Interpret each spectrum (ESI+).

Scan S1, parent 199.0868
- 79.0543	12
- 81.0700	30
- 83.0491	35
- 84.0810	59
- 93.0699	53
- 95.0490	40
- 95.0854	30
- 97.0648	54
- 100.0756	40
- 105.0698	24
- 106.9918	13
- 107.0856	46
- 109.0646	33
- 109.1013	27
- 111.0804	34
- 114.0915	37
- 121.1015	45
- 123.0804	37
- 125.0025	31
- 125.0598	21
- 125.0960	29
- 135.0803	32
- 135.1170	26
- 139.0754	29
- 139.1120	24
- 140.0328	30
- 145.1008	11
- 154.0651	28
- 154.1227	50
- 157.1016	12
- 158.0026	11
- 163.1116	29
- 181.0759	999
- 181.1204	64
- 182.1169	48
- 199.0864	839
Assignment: Best ion formula, uncertain: C12H11N2O+. The call may need more than this one scan. Estimated probability 0.84. RT = 230 s.
Peak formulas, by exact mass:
199.0864 = precursor
181.0759 = C12H9N2+ (loss of H2O)

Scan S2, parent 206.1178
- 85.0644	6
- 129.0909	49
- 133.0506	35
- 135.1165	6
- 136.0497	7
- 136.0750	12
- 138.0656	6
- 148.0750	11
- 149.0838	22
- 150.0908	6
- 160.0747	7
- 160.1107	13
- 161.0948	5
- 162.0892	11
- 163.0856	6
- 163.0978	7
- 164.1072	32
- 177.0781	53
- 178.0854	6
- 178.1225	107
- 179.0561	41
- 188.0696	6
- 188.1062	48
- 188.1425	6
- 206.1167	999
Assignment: Best ion formula, uncertain: C12H16NO2+. Estimated probability 0.83. RT = 216 s.
Peak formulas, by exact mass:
206.1167 = precursor
188.1062 = C12H14NO+ (loss of H2O)
178.1225 = C11H16NO+ (loss of CO)
178.0854 = C10H12NO2+ (loss of C2H4)
177.0781 = C10H11NO2+•
164.1072 = C10H14NO+ (loss of C2H2O)
150.0908 = C9H12NO+ (loss of C3H4O)
149.0838 = C9H11NO+•
148.0750 = C9H10NO+ (loss of C3H6O)
136.0750 = C8H10NO+ (loss of C4H6O)
135.1165 = C10H15+ (loss of C2HNO2)
129.0909 = C7H13O2+ (loss of C5H3N)
85.0644 = C5H9O+ (loss of C7H7NO)

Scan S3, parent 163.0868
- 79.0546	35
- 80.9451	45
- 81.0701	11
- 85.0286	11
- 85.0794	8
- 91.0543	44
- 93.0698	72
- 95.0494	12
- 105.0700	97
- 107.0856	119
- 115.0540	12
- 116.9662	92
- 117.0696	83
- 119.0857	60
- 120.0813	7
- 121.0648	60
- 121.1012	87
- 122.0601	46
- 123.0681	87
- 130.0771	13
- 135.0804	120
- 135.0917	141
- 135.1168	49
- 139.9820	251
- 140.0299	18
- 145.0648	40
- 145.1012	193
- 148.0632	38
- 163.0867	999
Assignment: Best ion formula, uncertain: C9H11N2O+. RT = 225 s

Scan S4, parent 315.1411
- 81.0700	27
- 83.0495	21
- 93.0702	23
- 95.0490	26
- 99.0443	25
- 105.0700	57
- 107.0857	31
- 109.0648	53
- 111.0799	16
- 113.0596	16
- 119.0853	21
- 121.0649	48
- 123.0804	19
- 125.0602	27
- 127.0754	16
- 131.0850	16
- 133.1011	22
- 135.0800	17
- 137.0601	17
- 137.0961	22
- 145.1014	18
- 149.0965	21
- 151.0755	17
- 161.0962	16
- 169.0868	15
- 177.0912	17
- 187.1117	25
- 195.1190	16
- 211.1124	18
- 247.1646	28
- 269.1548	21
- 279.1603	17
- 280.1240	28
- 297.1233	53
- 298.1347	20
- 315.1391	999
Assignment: Low-mass fragments fit 151.0755 C9H11O2+, 149.0965 C10H13O+, 145.1014 C11H13+, 137.0961 C9H13O+, 137.0601 C8H9O2+, 135.0800 C9H11O+, 131.0850 C10H11+, 127.0754 C7H11O2+, 125.0602 C7H9O2+, 123.0804 C8H11O+, 121.0649 C8H9O+, 119.0853 C9H11+, 113.0596 C6H9O2+, 109.0648 C7H9O+, 107.0857 C8H11+, 105.0700 C8H9+, 99.0443 C5H7O2+, 95.0490 C6H7O+, 93.0702 C7H9+, 83.0495 C5H7O+, 81.0700 C6H9+. RT = 226 s

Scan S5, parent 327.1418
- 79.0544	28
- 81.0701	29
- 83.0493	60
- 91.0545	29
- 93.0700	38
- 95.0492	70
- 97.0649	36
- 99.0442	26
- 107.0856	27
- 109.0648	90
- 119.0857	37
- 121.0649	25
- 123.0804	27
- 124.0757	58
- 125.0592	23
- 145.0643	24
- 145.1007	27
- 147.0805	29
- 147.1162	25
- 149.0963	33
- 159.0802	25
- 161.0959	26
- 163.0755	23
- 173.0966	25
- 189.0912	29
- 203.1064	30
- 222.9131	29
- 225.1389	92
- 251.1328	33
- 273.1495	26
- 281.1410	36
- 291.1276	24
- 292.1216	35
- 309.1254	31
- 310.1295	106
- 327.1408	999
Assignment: Low-mass fragments fit 149.0963 C10H13O+, 145.1007 C11H13+, 124.0757 C7H10NO+, 123.0804 C8H11O+, 121.0649 C8H9O+, 119.0857 C9H11+, 109.0648 C7H9O+, 107.0856 C8H11+, 99.0442 C5H7O2+, 97.0649 C6H9O+, 95.0492 C6H7O+, 93.0700 C7H9+, 91.0545 C7H7+, 83.0493 C5H7O+, 81.0701 C6H9+, 79.0544 C6H7+. RT = 232 s

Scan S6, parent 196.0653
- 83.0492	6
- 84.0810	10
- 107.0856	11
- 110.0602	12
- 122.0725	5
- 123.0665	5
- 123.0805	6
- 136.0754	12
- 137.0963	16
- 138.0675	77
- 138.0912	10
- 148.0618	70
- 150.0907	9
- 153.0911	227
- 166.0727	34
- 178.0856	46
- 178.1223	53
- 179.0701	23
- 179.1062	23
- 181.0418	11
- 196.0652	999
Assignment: C7H10N5S+; most likely C7H9N5S as [M+H]+. No structure assigned. RT = 223 s

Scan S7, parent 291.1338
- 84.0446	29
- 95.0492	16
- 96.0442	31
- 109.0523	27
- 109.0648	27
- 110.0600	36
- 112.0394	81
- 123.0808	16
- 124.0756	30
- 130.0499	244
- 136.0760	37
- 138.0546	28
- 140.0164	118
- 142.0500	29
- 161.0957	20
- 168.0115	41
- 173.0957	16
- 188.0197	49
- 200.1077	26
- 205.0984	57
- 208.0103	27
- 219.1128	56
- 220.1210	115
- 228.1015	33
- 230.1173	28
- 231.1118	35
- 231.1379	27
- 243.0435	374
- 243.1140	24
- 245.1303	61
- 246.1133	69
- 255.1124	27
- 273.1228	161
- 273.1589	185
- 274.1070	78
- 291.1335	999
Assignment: Best ion formula, uncertain: C15H19N2O4+. RT = 228 s

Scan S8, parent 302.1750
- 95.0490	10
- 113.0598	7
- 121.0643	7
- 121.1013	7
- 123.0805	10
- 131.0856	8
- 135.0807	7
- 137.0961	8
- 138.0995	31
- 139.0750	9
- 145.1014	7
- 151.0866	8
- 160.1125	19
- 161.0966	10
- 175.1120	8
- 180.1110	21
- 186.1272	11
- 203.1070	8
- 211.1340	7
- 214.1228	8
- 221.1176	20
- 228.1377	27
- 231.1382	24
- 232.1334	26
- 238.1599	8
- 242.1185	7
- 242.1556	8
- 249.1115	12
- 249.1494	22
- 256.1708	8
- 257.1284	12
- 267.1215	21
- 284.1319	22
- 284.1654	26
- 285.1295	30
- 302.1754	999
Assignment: Best ion formula, uncertain: C18H24NO3+. Estimated probability 0.85. RT = 217 s.
Peak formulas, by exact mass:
302.1754 = precursor
284.1654 = C18H22NO2+ (loss of H2O)
249.1494 = C15H21O3+ (loss of C3H3N)
242.1185 = C15H16NO2+ (loss of C3H8O)
238.1599 = C17H20N+ (loss of CH2O2 + H2O)
232.1334 = C14H18NO2+ (loss of C4H6O)
231.1382 = C15H19O2+ (loss of C3H5NO)
228.1377 = C15H18NO+ (loss of C3H6O2)
221.1176 = C13H17O3+ (loss of C5H7N)
214.1228 = C14H16NO+ (loss of C4H8O2)
203.1070 = C13H15O2+ (loss of C5H9NO)
186.1272 = C13H16N+ (loss of C5H8O3)
175.1120 = C12H15O+ (loss of C6H9NO2)
161.0966 = C11H13O+ (loss of C7H11NO2)
160.1125 = C11H14N+ (loss of C7H10O3)
145.1014 = C11H13+ (loss of C7H11NO3)
139.0750 = C8H11O2+ (loss of C10H13NO)
137.0961 = C9H13O+ (loss of C9H11NO2)
135.0807 = C9H11O+ (loss of C9H13NO2)
131.0856 = C10H11+ (loss of C8H13NO3)
123.0805 = C8H11O+ (loss of C10H13NO2)
121.0643 = C8H9O+ (loss of C10H15NO2)
113.0598 = C6H9O2+ (loss of C12H15NO)
95.0490 = C6H7O+
Candidates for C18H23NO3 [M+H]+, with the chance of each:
isoxsuprine, CC(COc1ccccc1)NC(C)C(O)c1ccc(O)cc1 0.06
CCCc1cccc2c3c([nH]c12)C(CC)(CC(=O)O)OCC3 0.05
CCc1cccc2c3c(n(C)c12)C(CC)(CC(=O)O)OCC3 0.04
not listed 0.85

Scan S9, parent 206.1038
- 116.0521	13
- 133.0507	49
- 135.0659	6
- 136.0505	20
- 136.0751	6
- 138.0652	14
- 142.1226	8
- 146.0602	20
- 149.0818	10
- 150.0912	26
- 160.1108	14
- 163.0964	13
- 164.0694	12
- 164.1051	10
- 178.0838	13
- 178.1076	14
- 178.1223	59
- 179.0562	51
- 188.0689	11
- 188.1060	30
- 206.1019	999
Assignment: Low-mass fragments fit 163.0964 C7H15O4+, 150.0912 C9H12NO+, 149.0818 C7H9N4+, 142.1226 C8H16NO+, 133.0507 C6H5N4+. RT = 218 s

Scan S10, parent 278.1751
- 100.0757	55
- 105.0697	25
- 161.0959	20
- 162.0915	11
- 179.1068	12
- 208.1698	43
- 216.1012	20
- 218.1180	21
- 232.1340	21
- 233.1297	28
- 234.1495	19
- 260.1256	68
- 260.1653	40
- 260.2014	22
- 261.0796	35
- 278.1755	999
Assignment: Ion formula C16H24NO3+; adduct and structure open. Estimated probability 0.99. RT = 215 s.
Peak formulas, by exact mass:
278.1755 = precursor
260.1653 = C16H22NO2+ (loss of H2O)
234.1495 = C14H20NO2+ (loss of C2H4O)
232.1340 = C14H18NO2+ (loss of C2H6O)
218.1180 = C13H16NO2+ (loss of C3H8O)
216.1012 = C13H14NO2+ (loss of C3H10O)
208.1698 = C13H22NO+ (loss of C3H2O2)
179.1068 = C11H15O2+ (loss of C5H9NO)
162.0915 = C10H12NO+ (loss of C6H12O2)
161.0959 = C11H13O+ (loss of C5H11NO2)
105.0697 = C8H9+ (loss of C8H15NO3)
100.0757 = C5H10NO+ (loss of C11H14O2)

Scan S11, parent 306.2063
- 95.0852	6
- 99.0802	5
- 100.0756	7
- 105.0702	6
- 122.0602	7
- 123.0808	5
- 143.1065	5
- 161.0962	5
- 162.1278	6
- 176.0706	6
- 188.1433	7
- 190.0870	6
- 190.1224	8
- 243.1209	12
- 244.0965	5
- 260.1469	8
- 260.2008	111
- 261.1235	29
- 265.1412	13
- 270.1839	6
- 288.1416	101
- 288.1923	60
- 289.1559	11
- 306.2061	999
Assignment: C18H28NO3+; most likely C18H27NO3 as [M+H]+. No structure assigned. RT = 232 s

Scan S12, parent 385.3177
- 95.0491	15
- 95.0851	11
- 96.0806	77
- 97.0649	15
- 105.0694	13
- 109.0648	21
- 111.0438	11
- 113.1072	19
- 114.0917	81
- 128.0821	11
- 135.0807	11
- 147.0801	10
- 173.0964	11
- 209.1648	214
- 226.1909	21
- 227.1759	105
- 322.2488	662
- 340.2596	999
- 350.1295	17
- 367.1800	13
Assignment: Neutral losses: C2H7N to 340.2596. Candidate ion formulas, none certain: C20H41N4O3+ 0.52. Top candidate: [M+H]+ of C20H40N4O3. Under C20H41N4O3+: peaks explained: 340.2596 C18H34N3O3+, 322.2488 C18H32N3O2+, 227.1759 C12H23N2O2+, 209.1648 C12H21N2O+, 114.0917 C6H12NO+, 96.0806 C6H10N+. RT = 225 s

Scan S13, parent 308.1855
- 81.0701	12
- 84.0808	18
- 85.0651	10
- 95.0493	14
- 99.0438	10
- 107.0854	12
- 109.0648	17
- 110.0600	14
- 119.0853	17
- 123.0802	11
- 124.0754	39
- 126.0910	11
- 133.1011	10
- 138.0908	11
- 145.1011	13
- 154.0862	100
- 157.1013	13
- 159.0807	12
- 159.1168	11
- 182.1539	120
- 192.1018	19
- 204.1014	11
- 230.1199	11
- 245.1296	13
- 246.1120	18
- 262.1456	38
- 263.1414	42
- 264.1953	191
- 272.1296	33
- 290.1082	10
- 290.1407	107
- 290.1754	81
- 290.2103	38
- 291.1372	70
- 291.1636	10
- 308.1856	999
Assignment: Best ion formula, uncertain: C17H26NO4+. Estimated probability 0.63. RT = 228 s.
Peak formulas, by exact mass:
308.1856 = precursor
290.1754 = C17H24NO3+ (loss of H2O)
264.1953 = C16H26NO2+ (loss of CO2)
246.1120 = C14H16NO3+ (loss of C3H10O)
204.1014 = C12H14NO2+ (loss of C5H12O2)
192.1018 = C11H14NO2+ (loss of C6H12O2)
182.1539 = C11H20NO+ (loss of C6H6O3)
159.1168 = C12H15+ (loss of C5H11NO4)
159.0807 = C11H11O+ (loss of C6H15NO3)
157.1013 = C12H13+ (loss of C5H13NO4)
154.0862 = C8H12NO2+ (loss of C9H14O2)
145.1011 = C11H13+ (loss of C6H13NO4)
138.0908 = C8H12NO+ (loss of C9H14O3)
126.0910 = C7H12NO+ (loss of C10H14O3)
124.0754 = C7H10NO+ (loss of C10H16O3)
123.0802 = C8H11O+ (loss of C9H15NO3)
119.0853 = C9H11+ (loss of C8H15NO4)
110.0600 = C6H8NO+ (loss of C11H18O3)
109.0648 = C7H9O+ (loss of C10H17NO3)
107.0854 = C8H11+
99.0438 = C5H7O2+
95.0493 = C6H7O+
85.0651 = C5H9O+
84.0808 = C5H10N+
81.0701 = C6H9+

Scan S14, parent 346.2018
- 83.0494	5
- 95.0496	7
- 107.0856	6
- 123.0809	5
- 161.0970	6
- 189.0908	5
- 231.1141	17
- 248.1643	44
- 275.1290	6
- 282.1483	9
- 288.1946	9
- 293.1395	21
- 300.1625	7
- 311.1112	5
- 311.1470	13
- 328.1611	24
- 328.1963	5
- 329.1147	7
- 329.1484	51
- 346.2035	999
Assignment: Low-mass fragments fit 123.0809 C8H11O+, 107.0856 C8H11+, 95.0496 C6H7O+, 83.0494 C5H7O+. RT = 220 s

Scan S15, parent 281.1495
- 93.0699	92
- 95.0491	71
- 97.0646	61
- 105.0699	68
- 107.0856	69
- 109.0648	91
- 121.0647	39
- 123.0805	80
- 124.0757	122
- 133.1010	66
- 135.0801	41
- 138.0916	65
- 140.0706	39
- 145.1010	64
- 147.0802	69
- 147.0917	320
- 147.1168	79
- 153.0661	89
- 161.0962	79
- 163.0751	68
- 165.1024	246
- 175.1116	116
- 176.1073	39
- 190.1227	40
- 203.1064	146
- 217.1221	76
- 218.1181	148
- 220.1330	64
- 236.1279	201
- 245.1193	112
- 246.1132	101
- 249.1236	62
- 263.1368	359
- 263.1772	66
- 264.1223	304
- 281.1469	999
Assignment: Neutral losses: NH3 to 264.1223, CH4O to 249.1236, H2O + NH3 to 246.1132, CH3NO to 236.1279. Low-mass fragments fit 165.1024 C9H13N2O+, 153.0661 C7H9N2O2+, 147.1168 C11H15+, 147.0917 C9H11N2+, 145.1010 C11H13+, 140.0706 C7H10NO2+, 138.0916 C8H12NO+, 135.0801 C9H11O+, 124.0757 C7H10NO+, 123.0805 C8H11O+, 121.0647 C8H9O+, 109.0648 C7H9O+, 107.0856 C8H11+, 105.0699 C8H9+, 97.0646 C6H9O+, 95.0491 C6H7O+, 93.0699 C7H9+. RT = 217 s

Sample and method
Source given for the study: environmental samples
Acquired on: Q Exactive
Preparation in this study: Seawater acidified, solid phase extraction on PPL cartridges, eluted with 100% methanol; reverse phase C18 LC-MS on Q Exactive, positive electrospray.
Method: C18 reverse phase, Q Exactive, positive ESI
Extract: solid phase extraction (PPL), methanol
Material: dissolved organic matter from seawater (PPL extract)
Study: Lab ETNP 2017 and 2018
